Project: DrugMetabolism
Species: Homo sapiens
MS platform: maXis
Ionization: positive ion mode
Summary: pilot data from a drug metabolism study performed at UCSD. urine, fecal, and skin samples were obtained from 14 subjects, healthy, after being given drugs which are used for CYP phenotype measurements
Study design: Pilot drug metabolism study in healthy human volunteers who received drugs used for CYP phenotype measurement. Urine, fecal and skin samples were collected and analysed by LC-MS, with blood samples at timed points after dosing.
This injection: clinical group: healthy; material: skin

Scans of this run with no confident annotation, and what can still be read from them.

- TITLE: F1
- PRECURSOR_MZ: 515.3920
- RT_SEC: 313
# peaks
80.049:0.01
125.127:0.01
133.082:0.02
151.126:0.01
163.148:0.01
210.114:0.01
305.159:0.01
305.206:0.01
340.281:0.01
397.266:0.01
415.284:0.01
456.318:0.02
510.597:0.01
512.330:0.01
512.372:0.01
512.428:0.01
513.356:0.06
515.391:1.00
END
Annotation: Mass differences fit C3H9N to 456.318. By mass alone: 163.148 C12H19+.

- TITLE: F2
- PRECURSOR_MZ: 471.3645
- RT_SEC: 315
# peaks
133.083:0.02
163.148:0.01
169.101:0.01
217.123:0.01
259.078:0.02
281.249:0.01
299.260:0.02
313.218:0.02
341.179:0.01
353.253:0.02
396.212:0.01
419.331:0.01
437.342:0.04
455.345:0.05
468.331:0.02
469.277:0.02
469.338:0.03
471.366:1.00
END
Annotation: By mass alone: 169.101 C13H13+, 163.148 C12H19+.

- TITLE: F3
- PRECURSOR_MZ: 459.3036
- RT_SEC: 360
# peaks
81.066:0.14
107.088:0.10
137.132:0.16 (C10H17+)
149.132:0.11 (C11H17+)
165.132:0.10
205.140:0.10
235.052:0.27
291.115:0.54 (C18H15N2O2+)
315.273:0.11
347.176:1.00 (C22H23N2O2+)
348.191:0.16 (C23H26NO2+)
379.335:0.11
387.324:0.11
403.237:0.48 (C26H31N2O2+ loss of C4H8)
443.391:0.21
456.417:0.11
457.338:0.19
459.301:0.17 (precursor)
END
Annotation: Best ion formula, uncertain: C30H39N2O2+. A better scan would help confirm this. Estimated probability 0.79.

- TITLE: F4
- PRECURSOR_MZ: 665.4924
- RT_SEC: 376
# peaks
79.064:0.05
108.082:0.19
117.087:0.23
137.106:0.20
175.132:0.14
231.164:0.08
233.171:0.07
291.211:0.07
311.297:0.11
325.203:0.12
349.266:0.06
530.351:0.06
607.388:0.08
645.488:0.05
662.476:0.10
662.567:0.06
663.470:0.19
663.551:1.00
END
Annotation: By mass alone: 108.082 C7H10N+.

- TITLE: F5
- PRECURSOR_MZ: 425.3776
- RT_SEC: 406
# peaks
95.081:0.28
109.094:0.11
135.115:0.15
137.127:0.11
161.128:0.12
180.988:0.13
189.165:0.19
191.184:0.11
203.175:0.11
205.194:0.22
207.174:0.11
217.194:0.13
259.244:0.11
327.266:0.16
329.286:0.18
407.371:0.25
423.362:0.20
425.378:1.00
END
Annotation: The ion is C30H49O+.
